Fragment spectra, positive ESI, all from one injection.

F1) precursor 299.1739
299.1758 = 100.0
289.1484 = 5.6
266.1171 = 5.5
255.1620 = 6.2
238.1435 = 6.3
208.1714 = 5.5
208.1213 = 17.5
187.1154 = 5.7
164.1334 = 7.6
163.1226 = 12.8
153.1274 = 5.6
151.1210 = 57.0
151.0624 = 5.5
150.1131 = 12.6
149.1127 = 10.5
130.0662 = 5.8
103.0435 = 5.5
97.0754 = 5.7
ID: Low-mass fragments fit 163.1226 C10H15N2+, 153.1274 C10H17O+, 97.0754 C5H9N2+. tR 206 s.

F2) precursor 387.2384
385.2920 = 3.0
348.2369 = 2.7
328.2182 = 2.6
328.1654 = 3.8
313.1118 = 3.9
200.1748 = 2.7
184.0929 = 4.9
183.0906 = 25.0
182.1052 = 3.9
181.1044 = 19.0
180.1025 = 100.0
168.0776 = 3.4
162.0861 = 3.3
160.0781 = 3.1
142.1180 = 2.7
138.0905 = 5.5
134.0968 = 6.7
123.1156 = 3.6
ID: Low-mass fragments fit 134.0968 C9H12N+. Formula candidates: C21H31N4O3+ (53% of fragment height). tR 215 s.

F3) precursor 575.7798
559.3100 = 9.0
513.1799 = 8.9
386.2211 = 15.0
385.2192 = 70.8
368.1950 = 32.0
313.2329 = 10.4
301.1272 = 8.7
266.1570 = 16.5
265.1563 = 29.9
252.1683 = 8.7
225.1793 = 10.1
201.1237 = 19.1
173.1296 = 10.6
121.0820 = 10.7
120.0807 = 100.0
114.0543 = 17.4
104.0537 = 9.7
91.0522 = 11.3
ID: Low-mass fragments fit 120.0807 C8H10N+, 114.0543 C5H8NO2+. Often a marker: 120.0807 (phenylalanine immonium); isomers are possible. tR 218 s.

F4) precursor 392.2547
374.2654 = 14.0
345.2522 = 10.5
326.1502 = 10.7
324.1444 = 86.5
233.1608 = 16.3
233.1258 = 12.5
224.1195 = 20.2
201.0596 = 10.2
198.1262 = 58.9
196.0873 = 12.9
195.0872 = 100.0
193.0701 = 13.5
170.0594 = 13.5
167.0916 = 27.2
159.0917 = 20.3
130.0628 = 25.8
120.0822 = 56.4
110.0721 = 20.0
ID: Best ion formula, uncertain: C21H34N3O4+. A better scan would help confirm this. tR 227 s.

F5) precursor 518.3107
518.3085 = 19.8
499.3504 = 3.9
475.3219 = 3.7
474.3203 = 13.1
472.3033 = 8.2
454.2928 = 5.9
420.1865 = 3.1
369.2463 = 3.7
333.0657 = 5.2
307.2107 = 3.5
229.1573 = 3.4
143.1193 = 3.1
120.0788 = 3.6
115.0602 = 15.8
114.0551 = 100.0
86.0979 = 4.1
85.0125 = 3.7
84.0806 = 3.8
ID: Mass differences fit CO2 to 474.3203. Low-mass fragments fit 114.0551 C5H8NO2+. tR 230 s.

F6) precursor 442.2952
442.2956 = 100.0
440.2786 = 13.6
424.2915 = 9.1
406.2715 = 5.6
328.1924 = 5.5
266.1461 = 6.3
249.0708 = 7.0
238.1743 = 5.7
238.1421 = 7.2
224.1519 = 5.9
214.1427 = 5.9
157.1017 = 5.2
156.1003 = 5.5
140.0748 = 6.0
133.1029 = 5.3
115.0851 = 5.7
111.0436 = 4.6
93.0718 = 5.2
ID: Best ion formula, uncertain: C27H40NO4+. tR 246 s.

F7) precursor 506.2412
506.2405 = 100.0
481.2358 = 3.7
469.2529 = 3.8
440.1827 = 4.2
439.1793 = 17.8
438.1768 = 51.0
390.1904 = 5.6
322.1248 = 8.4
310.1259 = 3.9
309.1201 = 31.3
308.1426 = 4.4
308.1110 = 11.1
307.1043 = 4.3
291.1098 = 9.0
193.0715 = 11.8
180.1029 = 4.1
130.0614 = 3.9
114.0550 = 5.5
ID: Mass differences fit C5H8 to 438.1768. Low-mass fragments fit 114.0550 C5H8NO2+. tR 255 s.

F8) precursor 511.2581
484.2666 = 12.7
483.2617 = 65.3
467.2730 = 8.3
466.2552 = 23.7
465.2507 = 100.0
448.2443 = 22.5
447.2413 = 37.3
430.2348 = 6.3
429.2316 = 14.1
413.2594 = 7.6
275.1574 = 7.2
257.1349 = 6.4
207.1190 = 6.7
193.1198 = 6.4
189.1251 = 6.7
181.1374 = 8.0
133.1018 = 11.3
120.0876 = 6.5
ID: Mass differences fit CO to 483.2617, CH2O2 to 465.2507, CH2O2 + H2O to 447.2413. tR 302 s.

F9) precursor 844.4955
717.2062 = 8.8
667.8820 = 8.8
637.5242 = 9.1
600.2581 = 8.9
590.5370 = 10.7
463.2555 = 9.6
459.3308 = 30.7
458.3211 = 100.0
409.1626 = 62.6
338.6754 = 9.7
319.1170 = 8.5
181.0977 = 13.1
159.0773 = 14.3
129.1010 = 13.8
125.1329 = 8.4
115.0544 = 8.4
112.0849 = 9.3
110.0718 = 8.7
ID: Low-mass fragments fit 125.1329 C9H17+, 115.0544 C9H7+. tR 322 s.

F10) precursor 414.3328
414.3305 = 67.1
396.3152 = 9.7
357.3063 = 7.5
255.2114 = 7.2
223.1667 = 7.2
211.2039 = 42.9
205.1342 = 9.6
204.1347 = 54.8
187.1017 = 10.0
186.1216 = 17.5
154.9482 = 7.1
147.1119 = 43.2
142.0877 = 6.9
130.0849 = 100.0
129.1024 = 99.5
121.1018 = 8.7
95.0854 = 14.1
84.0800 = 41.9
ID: Composition C22H44N3O4+; not identified further. Class: Carboxylic acids and derivatives. Estimated probability 0.91. tR 331 s.
Fragment ions: 84.0800 C5H10N+; 95.0854 C7H11+; 121.1018 C9H13+; 129.1024 C6H13N2O+; 147.1119 C6H15N2O2+; 204.1347 C8H18N3O3+; 255.2114 C19H27+; 414.3305 C22H44N3O4+ (precursor)

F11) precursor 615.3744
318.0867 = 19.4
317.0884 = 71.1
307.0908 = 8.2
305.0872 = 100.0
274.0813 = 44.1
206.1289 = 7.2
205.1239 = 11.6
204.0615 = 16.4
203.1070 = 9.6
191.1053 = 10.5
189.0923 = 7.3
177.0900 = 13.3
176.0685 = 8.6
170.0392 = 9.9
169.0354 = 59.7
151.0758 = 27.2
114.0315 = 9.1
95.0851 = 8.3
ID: Low-mass fragments fit 151.0758 C9H11O2+, 95.0851 C7H11+. tR 365 s.

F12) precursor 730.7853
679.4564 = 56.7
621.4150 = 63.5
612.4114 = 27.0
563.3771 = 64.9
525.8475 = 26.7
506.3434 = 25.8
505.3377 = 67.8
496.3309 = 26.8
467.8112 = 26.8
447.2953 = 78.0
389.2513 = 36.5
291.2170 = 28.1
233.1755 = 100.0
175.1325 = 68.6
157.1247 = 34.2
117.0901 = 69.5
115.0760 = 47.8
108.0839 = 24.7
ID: No annotation. tR 571 s.

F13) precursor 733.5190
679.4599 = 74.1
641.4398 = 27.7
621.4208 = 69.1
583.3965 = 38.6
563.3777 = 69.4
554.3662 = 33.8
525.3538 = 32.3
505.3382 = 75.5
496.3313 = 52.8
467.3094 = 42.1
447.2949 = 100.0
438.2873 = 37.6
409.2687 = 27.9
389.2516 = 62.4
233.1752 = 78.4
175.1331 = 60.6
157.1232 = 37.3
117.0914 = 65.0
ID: Low-mass fragments fit 117.0914 C6H13O2+. tR 575 s.

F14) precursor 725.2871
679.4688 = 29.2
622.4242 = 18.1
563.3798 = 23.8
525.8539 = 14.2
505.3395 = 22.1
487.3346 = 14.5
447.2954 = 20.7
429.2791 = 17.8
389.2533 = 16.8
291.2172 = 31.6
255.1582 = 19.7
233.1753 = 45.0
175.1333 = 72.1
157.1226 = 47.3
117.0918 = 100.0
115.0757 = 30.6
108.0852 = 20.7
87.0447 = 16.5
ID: Low-mass fragments fit 157.1226 C9H17O2+, 115.0757 C6H11O2+, 87.0447 C4H7O2+. tR 587 s.

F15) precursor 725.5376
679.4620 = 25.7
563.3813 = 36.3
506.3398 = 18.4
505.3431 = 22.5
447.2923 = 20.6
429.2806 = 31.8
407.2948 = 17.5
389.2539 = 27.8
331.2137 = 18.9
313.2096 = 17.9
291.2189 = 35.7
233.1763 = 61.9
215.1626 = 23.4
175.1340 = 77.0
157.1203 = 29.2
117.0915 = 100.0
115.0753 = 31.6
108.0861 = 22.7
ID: Low-mass fragments fit 117.0915 C6H13O2+, 115.0753 C6H11O2+. tR 588 s.

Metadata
Sample origin: Mus musculus
Mass spectrometer: impact
Study design: Mouse caecum tissue extracts were profiled by untargeted LC-MS/MS to study metabolites linked to intestinal FXR agonism and colon cancer. Runs include healthy caecum samples, colorectal cancer samples, solvent blanks, wash runs and standard mixes.
Sample: health: healthy; method: C18 RP-UHPLC, Bruker Maxis Impact, positive ESI; extract: methanol-water (1:1); material: caecum tissue
Data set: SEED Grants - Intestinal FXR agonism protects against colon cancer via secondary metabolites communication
